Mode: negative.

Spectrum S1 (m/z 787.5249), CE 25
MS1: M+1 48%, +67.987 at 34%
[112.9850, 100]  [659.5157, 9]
Tentative composition C39H77N2NaO10P-. Another ion of the same compound would help confirm this. Eluted at 7.9 min.

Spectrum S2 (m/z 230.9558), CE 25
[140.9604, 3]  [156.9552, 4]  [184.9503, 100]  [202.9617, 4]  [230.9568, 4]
Reads as inorganic or metal-containing ion. Eluted at 7.9 min.

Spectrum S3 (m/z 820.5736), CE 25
[80.1039, 2]  [152.9955, 6][C3H6O5P-]  [253.8108, 2]  [271.2299, 13]  [281.2499, 100][C18H33O2-]  [282.2530, 33]  [283.2438, 8][C21H31-]  [284.2474, 8]  [327.2340, 20][C22H31O2-]  [328.2376, 22]  [760.5552, 23]
A weak lead: PC 34:1;O, C42H82NO9P, [M+HCOO]-. The spectrum may be mixed. Eluted at 7.9 min.

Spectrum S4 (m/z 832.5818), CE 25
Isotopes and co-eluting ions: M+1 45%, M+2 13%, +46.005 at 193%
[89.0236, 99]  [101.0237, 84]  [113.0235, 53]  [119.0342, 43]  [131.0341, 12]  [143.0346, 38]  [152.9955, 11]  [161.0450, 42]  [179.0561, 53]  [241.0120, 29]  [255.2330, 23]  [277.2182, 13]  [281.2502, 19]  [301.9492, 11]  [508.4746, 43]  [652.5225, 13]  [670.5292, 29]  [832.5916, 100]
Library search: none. Formula: undetermined. Precursor loses C6H10O5 to 670.5292, C12H20O10 to 508.4746. Eluted at 7.9 min.

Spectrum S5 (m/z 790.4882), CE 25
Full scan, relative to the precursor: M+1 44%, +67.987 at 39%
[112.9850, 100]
Ion formula C38H74NNaO12P-; adduct and structure open. Another ion of the same compound would help confirm this. Eluted at 7.9 min.

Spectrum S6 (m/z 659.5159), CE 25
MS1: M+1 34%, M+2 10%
[78.9582, 12]  [168.0429, 39][C4H11NO4P-]  [659.5162, 100][C36H72N2O6P- (precursor)]
Probably SM 31:1;O2, C36H73N2O6P, as [M-H]-. Eluted at 8.0 min.

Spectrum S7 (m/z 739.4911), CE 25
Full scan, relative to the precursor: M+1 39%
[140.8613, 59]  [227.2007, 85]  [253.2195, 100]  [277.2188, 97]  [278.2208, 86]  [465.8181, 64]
Tentative composition C38H74ClNO8P-. The selected precursor is its M+1 isotope peak. Eluted at 8.0 min.

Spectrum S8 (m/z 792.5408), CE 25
[82.0819, 9]  [112.9848, 100]  [114.9893, 13]  [169.7949, 10]  [186.1081, 10]  [243.1980, 36][C14H27O3-]  [253.2186, 43][C16H29O2-]  [269.2137, 25][C16H29O3-]  [271.2293, 79][C16H31O3-]  [281.2530, 23]  [732.5211, 39][C39H75NO9P- loss of C2H4O2]
Ion formula C41H79NO11P-; adduct and structure open. The spectrum may be mixed. Eluted at 8.0 min.

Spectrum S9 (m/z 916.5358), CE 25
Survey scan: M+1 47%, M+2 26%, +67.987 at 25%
[102.9560, 15][HNaO3P-]  [112.9851, 100][C2H2NaO4-]  [279.2298, 5]  [301.9543, 6][C3H6NNaO12P-]  [403.2185, 5]  [404.7597, 5]  [407.8008, 6]  [821.2718, 5]
Tentative composition C48H80NNaO12P-. Another ion of the same compound would help confirm this. Eluted at 8.0 min.

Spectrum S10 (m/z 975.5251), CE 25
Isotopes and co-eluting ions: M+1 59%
[241.0126, 23]  [254.1205, 12]  [281.2496, 25][C18H33O2-]  [327.2345, 17][C22H31O2-]  [417.2408, 14][C19H39NaO6P-]  [439.1468, 10]  [907.5371, 100]
A weak lead: PI 40:7, C49H81O13P, [M-H+HCOONa]-. Another ion of the same compound would help confirm this. Eluted at 8.0 min.

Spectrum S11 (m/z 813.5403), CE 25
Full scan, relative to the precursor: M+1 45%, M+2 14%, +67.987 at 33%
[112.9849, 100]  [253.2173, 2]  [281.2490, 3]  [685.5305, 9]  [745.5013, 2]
Ion formula C41H79N2NaO10P-; adduct and structure open. Another ion of the same compound would help confirm this. Eluted at 8.0 min.

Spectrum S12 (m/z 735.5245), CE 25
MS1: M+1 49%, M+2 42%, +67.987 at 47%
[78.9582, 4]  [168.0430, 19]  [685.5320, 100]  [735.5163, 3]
Tentative composition C39H77ClN2O6P-. Eluted at 8.0 min.

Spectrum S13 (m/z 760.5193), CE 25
[206.1041, 16][C8H16NO5-]  [237.8285, 17]  [239.2023, 97][C15H27O2-]  [241.2182, 34][C15H29O2-]  [251.2029, 49][C16H27O2-]  [253.2172, 96][C16H29O2-]  [279.2336, 66][C18H31O2-]  [301.0827, 17]  [301.2198, 100]  [303.2332, 59][C20H31O2-]  [519.6660, 22]  [700.4937, 71][C38H71NO8P- loss of C2H4O2]  [760.5185, 27][C40H75NO10P- (precursor)]
Ion formula C40H75NO10P-; adduct and structure open. Class: Glycerophospholipids. Eluted at 8.1 min.

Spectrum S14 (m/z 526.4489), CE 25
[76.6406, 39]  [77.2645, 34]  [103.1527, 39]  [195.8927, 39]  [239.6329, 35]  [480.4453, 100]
Ion formula C31H60NO5-; adduct and structure open. A better scan would help confirm this. Much of the strong signal is not assigned to this ion. Eluted at 8.1 min.

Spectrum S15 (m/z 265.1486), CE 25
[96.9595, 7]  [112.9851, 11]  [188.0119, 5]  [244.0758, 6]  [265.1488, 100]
Tentative composition C12H25O4S-. A better scan would help confirm this. Eluted at 8.1 min.

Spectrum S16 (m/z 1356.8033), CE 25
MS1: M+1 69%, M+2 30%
[83.0128, 7]  [87.0079, 54]  [89.0236, 9]  [100.0398, 9][C4H6NO2-]  [101.0239, 9][C4H5O3-]  [113.0240, 10][C5H5O3-]  [126.0560, 6][C6H8NO2-]  [142.0512, 9][C6H8NO3-]  [161.0452, 5][C6H9O5-]  [170.0463, 7][C7H8NO4-]  [217.9939, 4][C6H4NO8-]  [262.0955, 7]  [290.0892, 100][C11H16NO8-]  [862.6317, 5]  [1065.7101, 8]  [1356.8004, 40][C65H118N3O26- (precursor)]
Tentative composition C65H118N3O26-. Eluted at 8.1 min.

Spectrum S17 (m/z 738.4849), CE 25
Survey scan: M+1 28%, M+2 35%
[102.9109, 3]  [107.0285, 3]  [168.0431, 7]  [227.2020, 77][C14H27O2-]  [253.2179, 100][C16H29O2-]  [255.2343, 5][C16H31O2-]  [277.2184, 12][C18H29O2-]  [303.2336, 18][C20H31O2-]  [452.2744, 4]  [686.5391, 12]  [688.4930, 37]  [697.1260, 3]  [698.9785, 3]  [736.3165, 3]
C38H74ClNO8P-; most likely C38H74NO8P as [M+Cl]-. No structure assigned. Class: Glycerophospholipids. Eluted at 8.1 min.

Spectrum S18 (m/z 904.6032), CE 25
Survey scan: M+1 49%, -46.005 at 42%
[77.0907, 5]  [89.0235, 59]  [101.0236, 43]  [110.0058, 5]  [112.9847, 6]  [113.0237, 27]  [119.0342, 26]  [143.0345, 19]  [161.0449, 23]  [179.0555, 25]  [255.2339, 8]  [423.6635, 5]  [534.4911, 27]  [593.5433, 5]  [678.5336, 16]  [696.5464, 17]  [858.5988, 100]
Ion formula C47H86NO15-; adduct and structure open. Eluted at 8.1 min.

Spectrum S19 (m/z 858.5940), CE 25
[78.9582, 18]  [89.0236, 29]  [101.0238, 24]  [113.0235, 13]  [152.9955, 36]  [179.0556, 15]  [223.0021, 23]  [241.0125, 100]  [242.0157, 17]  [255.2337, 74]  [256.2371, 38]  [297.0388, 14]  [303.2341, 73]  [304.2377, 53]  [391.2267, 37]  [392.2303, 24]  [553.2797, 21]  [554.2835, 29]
Tentative composition C46H84NO13-. The spectrum may be mixed. Eluted at 8.1 min.

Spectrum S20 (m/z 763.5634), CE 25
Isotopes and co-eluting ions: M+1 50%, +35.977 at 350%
[78.9581, 9]  [97.9556, 5]  [168.0430, 29][C4H11NO4P-]  [226.0129, 5][C5H9NO7P-]  [260.2321, 6]  [596.9767, 6]  [629.7867, 5]  [703.5424, 100][C38H76N2O7P- loss of C2H4O2]
C40H80N2O9P-; most likely C39H79N2O7P as [M+HCOO]-. No structure assigned. Eluted at 8.2 min.

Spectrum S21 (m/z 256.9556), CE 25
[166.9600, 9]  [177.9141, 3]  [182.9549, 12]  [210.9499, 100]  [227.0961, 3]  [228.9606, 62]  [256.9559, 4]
Reads as inorganic or metal-containing ion. Eluted at 8.2 min.

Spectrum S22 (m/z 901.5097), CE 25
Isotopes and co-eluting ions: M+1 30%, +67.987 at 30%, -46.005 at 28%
[111.9954, 2]  [112.9849, 6]  [152.9955, 8]  [223.0017, 4]  [241.0126, 20]  [253.2175, 16][C16H29O2-]  [281.2495, 19][C18H33O2-]  [297.0398, 4]  [328.9965, 3]  [389.2094, 2]  [409.1541, 2]  [417.2433, 10]  [579.2972, 9][C27H48O11P-]  [670.7861, 2]  [833.5223, 100][C43H78O13P- loss of CHNaO2]  [833.7041, 5]  [901.5047, 4][C44H79NaO15P- (precursor)]
Tentative composition C44H79NaO15P-. Another ion of the same compound would help confirm this. Eluted at 8.2 min.

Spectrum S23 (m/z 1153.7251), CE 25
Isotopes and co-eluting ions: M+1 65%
[83.0130, 7]  [87.0026, 6]  [87.0078, 35]  [102.8986, 7]  [117.1441, 7]  [142.0515, 9][C6H8NO3-]  [261.3006, 7]  [290.0893, 100][C11H16NO8-]  [301.9050, 15]  [321.7463, 7]  [413.4078, 6]  [481.5861, 8]  [612.8354, 6]  [1031.8234, 7]  [1153.7280, 35][C57H105N2O21- (precursor)]
[M-H]- of C57H106N2O21; a weak lead is GM3 d20:0/14:0, CCCCCCCCCCCCCCCCCC(O)C(COC1OC(CO)C(OC2OC(CO)C(O)C(OC3(C(=O)O)CC(O)C(NC(C)=O)C(C(O)C(O)CO)O3)C2O)C(O)C1O)NC(=O)CCCCCCCCCCCCC or something close to it. Eluted at 8.2 min.
Structure candidates for C57H106N2O21 [M-H]-, most likely first: GM3 d18:0/16:0, CCCCCCCCCCCCCCCC(=O)NC(COC1OC(CO)C(OC2OC(CO)C(O)C(OC3(C(=O)O)CC(O)C(NC(C)=O)C(C(O)C(O)CO)O3)C2O)C(O)C1O)C(O)CCCCCCCCCCCCCCC (0.26); GM3 d20:0/14:0, CCCCCCCCCCCCCCCCCC(O)C(COC1OC(CO)C(OC2OC(CO)C(O)C(OC3(C(=O)O)CC(O)C(NC(C)=O)C(C(O)C(O)CO)O3)C2O)C(O)C1O)NC(=O)CCCCCCCCCCCCC (0.16); CCCCCCCCCCCCCCCCCCC(=O)NC(COC1OC(CO)C(OC2OC(CO)C(O)C(OC3(C(=O)O)CC(O)C(NC(C)=O)C(C(O)C(O)CO)O3)C2O)C(O)C1O)C(O)CCCCCCCCCCCC (0.05); other (0.53)

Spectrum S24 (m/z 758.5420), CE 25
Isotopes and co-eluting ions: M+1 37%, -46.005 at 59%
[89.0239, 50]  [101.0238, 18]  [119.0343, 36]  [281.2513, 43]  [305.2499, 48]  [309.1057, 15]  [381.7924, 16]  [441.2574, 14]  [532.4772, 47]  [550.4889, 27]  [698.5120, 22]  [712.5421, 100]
Ion formula C41H76NO11-; adduct and structure open. Eluted at 8.2 min.

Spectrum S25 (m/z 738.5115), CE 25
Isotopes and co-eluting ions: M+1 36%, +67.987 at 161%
[168.0431, 4]  [224.0703, 5][C7H15NO5P-]  [227.2019, 56][C14H27O2-]  [253.2180, 21][C16H29O2-]  [259.2442, 7][C19H31-]  [275.2036, 3]  [277.2191, 4]  [301.9475, 3]  [303.2341, 100][C20H31O2-]  [452.2815, 8]  [688.4958, 8][C37H71NO8P- loss of C4H2]  [738.5121, 16][C41H73NO8P- (precursor)]
Tentative composition C41H73NO8P-. Another ion of the same compound would help confirm this. Eluted at 8.2 min.

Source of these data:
Organism or sample type: Homo sapiens
MS platform: ABI Sciex 6600 TripleTOF
Sample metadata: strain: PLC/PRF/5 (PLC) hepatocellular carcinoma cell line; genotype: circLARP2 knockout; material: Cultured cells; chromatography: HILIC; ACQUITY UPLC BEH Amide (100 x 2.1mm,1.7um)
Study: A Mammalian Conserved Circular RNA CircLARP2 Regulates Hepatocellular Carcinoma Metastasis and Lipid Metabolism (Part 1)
